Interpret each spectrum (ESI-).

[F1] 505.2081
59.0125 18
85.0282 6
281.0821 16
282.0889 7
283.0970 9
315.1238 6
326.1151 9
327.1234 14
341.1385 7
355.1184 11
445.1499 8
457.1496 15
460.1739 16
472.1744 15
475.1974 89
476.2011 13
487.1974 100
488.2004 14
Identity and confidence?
Candidate ion formulas, none certain: C25H28F3N4O4- (91% of fragment height). Neutral losses: H2O to 487.1974, CH2O to 475.1974. Collision energy 27.5.

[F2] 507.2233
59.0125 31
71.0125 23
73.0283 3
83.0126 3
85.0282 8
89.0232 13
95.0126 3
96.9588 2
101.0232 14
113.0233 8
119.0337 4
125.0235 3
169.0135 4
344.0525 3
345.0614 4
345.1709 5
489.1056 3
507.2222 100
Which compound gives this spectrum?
C26H35O10-; most likely C26H36O10 as [M-H]-. No structure assigned. Collision energy 27.5.

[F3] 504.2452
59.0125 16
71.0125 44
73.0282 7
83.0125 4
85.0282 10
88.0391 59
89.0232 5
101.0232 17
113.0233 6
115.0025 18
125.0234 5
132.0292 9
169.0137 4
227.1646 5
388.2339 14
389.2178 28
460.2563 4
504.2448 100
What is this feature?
Unknown. Collision energy 27.5.

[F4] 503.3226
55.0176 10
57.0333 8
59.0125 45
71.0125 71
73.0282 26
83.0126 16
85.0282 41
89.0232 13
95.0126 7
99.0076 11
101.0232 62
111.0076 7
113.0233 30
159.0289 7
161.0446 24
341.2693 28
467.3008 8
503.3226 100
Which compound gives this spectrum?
Neutral losses: 2 H2O to 467.3008, C6H10O5 to 341.2693. Collision energy 27.5.

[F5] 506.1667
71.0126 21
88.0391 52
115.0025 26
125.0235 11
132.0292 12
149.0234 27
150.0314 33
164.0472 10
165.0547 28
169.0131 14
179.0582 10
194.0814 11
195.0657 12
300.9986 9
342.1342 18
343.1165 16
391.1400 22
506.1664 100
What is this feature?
Fragments with one fitting formula: 150.0314 C6H4N3O2-. Collision energy 27.5.

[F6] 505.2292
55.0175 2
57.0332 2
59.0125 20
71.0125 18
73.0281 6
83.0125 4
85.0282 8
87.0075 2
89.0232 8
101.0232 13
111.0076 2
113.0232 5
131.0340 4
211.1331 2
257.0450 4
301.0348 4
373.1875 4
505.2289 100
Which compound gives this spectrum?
Candidate ion formulas, none certain: C24H33N4O8- (97% of fragment height). Neutral losses: C5H8O4 to 373.1875. Collision energy 27.5.

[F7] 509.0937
85.0282 36
113.0233 21
161.0235 18 C9H5O3-
175.0392 18 C10H7O3-
187.0028 29
214.9978 16
219.0291 19 C11H7O5-
247.0242 34 C12H7O6-
258.9882 76
275.0197 47 C13H7O7-
290.0069 35
291.0143 50 C13H7O8-
307.0456 24 C14H11O8-
319.0096 22
333.0250 47 C15H9O9-
350.0276 29 C15H10O10-•
351.0354 79 C15H11O10-
509.0934 100 C22H21O14- precursor
Identity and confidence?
Best ion formula, uncertain: C22H21O14-. Collision energy 27.5.

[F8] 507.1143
59.0125 9
189.0188 9
203.0343 11 C11H7O4-
214.9979 9
216.0056 24
247.0249 9 C12H7O6-
259.0245 10 C13H7O6-
259.9962 28
271.0249 12
287.0199 18
287.9919 9
307.0461 17 C14H11O8-
315.0142 49
319.0099 9
329.0296 19 C16H9O8-
330.0379 84 C16H10O8-•
345.0613 92 C17H13O8-
507.1146 100 C23H23O13- precursor
What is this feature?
Tentatively COc1ccc(-c2oc3cc(OC4OC(CO)C(O)C(O)C4O)c(O)c(O)c3c(=O)c2OC)cc1O or a related isomer (C23H24O13, [M-H]-). Class: Flavonoids. Collision energy 27.5.
